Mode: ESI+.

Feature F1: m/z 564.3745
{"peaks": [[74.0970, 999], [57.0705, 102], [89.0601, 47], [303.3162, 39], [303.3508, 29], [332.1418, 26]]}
Formula candidates: C28H54NO10+ 0.47. Observed at 451 s.

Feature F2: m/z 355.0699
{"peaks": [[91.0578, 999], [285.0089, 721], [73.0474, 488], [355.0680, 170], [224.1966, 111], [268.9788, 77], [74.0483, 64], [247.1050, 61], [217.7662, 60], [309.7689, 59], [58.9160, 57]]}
Reads as siloxane background ion. Observed at 466 s.

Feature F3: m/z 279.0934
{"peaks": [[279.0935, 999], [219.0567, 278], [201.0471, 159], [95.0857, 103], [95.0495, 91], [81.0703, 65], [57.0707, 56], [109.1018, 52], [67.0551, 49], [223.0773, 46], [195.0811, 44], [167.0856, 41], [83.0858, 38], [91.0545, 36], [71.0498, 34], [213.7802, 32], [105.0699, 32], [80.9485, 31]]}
Tentative composition C18H16OP+. Observed at 594 s.

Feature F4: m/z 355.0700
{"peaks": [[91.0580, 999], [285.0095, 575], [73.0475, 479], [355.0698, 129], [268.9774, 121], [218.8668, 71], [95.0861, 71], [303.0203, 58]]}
Reads as siloxane background ion. Observed at 553 s.

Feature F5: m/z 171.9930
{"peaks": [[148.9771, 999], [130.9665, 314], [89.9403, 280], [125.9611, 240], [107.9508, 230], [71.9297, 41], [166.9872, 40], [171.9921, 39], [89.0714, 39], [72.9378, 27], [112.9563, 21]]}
Reads as inorganic or metal-containing ion. Observed at 422 s.

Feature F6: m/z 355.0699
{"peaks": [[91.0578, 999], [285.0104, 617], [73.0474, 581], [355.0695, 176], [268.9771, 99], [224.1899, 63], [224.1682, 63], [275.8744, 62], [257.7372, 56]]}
Reads as siloxane background ion. Observed at 417 s.

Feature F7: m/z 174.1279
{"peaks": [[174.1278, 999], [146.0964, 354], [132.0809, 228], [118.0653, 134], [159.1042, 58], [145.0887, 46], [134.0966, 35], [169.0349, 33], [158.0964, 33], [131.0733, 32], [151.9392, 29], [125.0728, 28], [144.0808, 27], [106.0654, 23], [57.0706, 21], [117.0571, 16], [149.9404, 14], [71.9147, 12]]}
Tentatively 2,2,4-Trimethyl-1,2-dihydroquinoline, CC1=CC(C)(C)Nc2ccccc21 or a related isomer (C12H15N, [M+H]+). Class: Quinolines and derivatives. Observed at 596 s.
Assigned peaks: 57.0706: C4H9+ | 106.0654: C7H8N+ (C5H8 lost) | 118.0653: C8H8N+ (C4H8 lost) | 132.0809: C9H10N+ (C3H6 lost) | 134.0966: C9H12N+ (C3H4 lost) | 144.0808: C10H10N+ (C2H6 lost) | 145.0887: C10H11N+• | 146.0964: C10H12N+ (C2H4 lost) | 158.0964: C11H12N+ (CH4 lost) | 159.1042: C11H13N+• | 174.1278: C12H16N+ (precursor)
Chance of each structure for C12H15N [M+H]+: 2,2,4-Trimethyl-1,2-dihydroquinoline, CC1=CC(C)(C)Nc2ccccc21: 42% | something else: 58%

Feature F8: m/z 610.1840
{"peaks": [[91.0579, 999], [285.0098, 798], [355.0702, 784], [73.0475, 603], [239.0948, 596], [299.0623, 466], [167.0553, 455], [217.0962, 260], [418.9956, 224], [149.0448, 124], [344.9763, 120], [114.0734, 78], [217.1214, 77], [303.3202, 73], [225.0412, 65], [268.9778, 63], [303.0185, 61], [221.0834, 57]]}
Reads as siloxane background ion. Observed at 545 s.

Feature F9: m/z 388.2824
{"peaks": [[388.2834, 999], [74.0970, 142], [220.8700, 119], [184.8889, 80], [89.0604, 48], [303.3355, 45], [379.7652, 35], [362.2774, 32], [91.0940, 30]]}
Unassigned. Observed at 599 s.

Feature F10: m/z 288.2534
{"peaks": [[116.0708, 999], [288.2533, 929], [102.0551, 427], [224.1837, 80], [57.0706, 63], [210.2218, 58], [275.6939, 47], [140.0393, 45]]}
Likely 2-(dodecylamino)-3-hydroxybutanoic acid, CCCCCCCCCCCCNC(C(=O)O)C(C)O or a close isomer (C16H33NO3, [M+H]+). Observed at 435 s.
Assigned peaks: 57.0706: C4H9+ | 102.0551: C4H8NO2+ | 116.0708: C5H10NO2+ | 210.2218: C14H28N+ (C2H6O3 lost) | 288.2533: C16H34NO3+ (precursor)
Chance of each structure for C16H33NO3 [M+H]+: 2-(dodecylamino)-3-hydroxybutanoic acid, CCCCCCCCCCCCNC(C(=O)O)C(C)O: 34% | 3-[2-hydroxydodecyl(methyl)amino]propanoic acid, CCCCCCCCCCC(O)CN(C)CCC(=O)O: 6% | something else: 60%

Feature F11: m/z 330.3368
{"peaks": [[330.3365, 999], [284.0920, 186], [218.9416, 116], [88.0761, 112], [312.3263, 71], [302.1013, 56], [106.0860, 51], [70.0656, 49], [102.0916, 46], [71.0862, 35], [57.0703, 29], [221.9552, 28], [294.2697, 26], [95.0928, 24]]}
Composition C20H44NO2+; not identified further. Observed at 553 s.

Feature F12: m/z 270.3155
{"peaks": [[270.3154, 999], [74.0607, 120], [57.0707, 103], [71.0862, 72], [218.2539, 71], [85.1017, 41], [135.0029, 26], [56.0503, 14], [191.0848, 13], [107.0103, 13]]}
Composition C18H40N+; not identified further. Observed at 605 s.

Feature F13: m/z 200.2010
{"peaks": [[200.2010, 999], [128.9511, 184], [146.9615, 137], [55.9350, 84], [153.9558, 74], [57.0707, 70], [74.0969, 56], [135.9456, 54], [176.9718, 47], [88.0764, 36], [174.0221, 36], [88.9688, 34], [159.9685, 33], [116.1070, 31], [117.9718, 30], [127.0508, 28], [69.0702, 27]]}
Tentative composition C12H26NO+. Observed at 585 s.

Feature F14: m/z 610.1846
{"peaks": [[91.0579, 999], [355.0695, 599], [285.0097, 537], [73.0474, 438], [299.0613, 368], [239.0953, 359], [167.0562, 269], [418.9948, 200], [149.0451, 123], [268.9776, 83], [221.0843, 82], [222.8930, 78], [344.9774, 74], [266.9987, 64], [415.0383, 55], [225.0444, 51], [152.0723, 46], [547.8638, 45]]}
Reads as siloxane background ion. Observed at 610 s.

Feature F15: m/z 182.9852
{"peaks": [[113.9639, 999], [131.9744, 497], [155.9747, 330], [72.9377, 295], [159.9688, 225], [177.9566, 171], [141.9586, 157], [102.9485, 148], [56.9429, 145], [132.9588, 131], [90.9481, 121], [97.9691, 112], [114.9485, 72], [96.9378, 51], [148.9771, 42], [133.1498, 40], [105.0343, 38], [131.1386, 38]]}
Reads as inorganic or metal-containing ion. Observed at 418 s.

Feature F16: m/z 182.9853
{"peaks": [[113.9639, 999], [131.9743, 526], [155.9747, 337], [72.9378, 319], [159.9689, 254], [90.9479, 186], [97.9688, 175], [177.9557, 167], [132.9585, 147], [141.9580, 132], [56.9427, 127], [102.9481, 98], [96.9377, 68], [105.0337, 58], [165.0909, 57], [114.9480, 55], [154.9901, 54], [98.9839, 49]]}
Reads as inorganic or metal-containing ion. Observed at 375 s.

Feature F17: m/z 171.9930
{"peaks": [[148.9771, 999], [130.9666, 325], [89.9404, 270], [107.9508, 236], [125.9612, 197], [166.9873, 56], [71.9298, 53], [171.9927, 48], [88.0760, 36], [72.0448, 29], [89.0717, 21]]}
Reads as inorganic or metal-containing ion. Observed at 498 s.

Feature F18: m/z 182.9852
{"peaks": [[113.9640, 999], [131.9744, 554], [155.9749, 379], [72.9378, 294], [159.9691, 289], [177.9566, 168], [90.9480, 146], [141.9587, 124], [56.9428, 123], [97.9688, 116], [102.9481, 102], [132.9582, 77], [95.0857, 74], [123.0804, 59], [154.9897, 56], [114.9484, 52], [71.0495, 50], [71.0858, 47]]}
Probably not a sample metabolite as such: iron adduct ion, FeC5H7N2O2+. Observed at 499 s.

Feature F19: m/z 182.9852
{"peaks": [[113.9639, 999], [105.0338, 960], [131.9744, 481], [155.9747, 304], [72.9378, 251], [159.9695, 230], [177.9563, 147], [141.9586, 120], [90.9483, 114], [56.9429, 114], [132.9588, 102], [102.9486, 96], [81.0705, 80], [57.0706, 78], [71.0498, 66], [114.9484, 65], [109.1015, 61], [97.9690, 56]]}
Reads as inorganic or metal-containing ion. Observed at 547 s.

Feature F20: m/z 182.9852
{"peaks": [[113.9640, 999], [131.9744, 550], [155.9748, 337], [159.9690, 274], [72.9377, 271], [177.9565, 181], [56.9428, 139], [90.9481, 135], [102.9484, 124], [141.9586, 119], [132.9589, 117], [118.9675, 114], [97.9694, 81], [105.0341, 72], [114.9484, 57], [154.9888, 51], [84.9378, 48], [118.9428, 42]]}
Reads as inorganic or metal-containing ion. Observed at 588 s.

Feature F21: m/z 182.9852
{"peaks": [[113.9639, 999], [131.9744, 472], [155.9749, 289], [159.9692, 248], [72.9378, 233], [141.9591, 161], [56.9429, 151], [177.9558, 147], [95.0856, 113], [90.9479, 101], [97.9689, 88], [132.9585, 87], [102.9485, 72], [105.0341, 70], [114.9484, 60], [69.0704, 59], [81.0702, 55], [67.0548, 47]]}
Reads as inorganic or metal-containing ion. Observed at 454 s.

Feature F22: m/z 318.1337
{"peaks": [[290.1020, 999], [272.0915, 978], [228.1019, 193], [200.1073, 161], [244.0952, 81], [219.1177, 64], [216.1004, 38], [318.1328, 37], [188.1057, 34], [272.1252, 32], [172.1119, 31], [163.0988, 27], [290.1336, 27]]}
Likely formula C17H19NO5 ([M+H]+, ion C17H20NO5+). Observed at 396 s.
Assigned peaks: 200.1073: C13H14NO+ | 228.1019: C14H14NO2+ (C3H6O3 lost) | 272.0915: C15H14NO4+ (C2H6O lost) | 290.1020: C15H16NO5+ (C2H4 lost) | 318.1328: C17H20NO5+ (precursor)

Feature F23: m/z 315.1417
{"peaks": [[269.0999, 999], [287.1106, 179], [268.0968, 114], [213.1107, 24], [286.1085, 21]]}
Composition C18H20NO4+; not identified further. What was isolated is the M+1 isotope of that ion. Observed at 548 s.

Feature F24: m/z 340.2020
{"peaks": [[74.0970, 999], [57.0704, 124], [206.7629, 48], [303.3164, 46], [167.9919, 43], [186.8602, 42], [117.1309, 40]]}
Tentative composition C20H26N3O2+. Observed at 519 s.
Assigned peaks: 57.0704: C4H9+ | 74.0970: C4H12N+

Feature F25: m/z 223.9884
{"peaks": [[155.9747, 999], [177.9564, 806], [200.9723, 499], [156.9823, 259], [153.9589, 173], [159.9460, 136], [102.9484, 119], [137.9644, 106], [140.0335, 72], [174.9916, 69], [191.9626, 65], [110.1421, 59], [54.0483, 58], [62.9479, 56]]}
Reads as inorganic or metal-containing ion. Observed at 595 s.

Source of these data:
Instrument: Q Exactive HF
Preparation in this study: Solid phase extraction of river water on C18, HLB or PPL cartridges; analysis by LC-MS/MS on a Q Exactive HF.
Run type: pooled QC
Study: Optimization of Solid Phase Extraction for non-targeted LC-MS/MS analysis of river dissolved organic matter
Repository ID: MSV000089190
